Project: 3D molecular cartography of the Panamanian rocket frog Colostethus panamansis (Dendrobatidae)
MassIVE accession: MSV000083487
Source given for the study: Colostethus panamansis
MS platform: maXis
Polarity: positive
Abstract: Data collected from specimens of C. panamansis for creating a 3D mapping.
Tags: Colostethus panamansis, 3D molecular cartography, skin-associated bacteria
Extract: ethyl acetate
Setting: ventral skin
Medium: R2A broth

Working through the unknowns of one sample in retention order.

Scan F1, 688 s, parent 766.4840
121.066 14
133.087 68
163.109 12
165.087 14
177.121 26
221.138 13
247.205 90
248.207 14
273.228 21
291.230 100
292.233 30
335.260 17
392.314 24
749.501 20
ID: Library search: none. Formula: undetermined.

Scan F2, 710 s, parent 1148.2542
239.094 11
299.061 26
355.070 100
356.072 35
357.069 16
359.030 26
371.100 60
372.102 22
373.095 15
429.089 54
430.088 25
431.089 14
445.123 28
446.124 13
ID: Reads as siloxane background ion.

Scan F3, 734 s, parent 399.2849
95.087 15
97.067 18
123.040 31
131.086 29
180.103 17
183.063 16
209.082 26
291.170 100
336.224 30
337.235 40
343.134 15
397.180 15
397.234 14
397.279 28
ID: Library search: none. Formula: undetermined. Small ions: 97.067 C6H9O+, 95.087 C7H11+.

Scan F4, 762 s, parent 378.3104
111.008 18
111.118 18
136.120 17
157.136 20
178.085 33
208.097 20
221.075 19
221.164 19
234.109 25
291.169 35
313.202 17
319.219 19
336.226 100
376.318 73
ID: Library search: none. Formula: undetermined. Small ions: 111.118 C8H15+.

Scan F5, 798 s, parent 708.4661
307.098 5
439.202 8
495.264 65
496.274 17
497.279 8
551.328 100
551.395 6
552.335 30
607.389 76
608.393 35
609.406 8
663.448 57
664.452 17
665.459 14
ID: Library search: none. Formula: undetermined. Mass differences fit HNCO to 665.459, CH3NO to 663.448.

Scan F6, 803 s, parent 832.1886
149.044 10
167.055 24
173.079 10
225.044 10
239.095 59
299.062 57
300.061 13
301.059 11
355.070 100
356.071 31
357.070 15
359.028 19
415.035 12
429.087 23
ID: Reads as siloxane background ion.

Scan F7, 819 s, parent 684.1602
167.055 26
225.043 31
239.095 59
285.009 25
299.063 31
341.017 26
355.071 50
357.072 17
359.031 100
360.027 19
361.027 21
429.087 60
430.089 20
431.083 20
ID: Reads as siloxane background ion.

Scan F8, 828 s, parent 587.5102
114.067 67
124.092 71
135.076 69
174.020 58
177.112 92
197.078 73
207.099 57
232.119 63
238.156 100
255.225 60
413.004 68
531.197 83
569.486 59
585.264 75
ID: Best ion formula, uncertain: C38H67O4+. A better scan would help confirm this.

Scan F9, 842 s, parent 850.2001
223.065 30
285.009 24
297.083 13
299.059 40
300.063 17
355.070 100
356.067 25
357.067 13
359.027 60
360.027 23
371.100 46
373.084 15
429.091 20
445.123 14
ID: Reads as siloxane background ion.

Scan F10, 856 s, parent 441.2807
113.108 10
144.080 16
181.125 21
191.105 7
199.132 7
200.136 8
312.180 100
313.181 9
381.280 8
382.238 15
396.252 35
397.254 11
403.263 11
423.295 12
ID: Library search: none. Formula: undetermined. Small ions: 113.108 C6H13N2+.

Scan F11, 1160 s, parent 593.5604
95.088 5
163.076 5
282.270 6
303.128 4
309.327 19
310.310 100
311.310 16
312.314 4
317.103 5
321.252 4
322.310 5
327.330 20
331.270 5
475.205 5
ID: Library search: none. Ranked ion formulas (unconfirmed): C37H73N2O3+ (score 0.61, explains 74%). If right, neutral C37H72N2O3, [M+H]+. If C37H73N2O3+: main product ions: 327.330 C21H43O2+, 322.310 C21H40NO+, 321.252 C19H33N2O2+, 310.310 C20H40NO+, 309.327 C20H41N2+, 163.076 C10H11O2+.

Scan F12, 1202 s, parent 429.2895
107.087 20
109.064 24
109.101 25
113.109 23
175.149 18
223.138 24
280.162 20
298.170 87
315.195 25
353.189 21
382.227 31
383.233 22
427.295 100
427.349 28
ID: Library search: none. Formula: undetermined. Small ions: 113.109 C6H13N2+, 107.087 C8H11+.
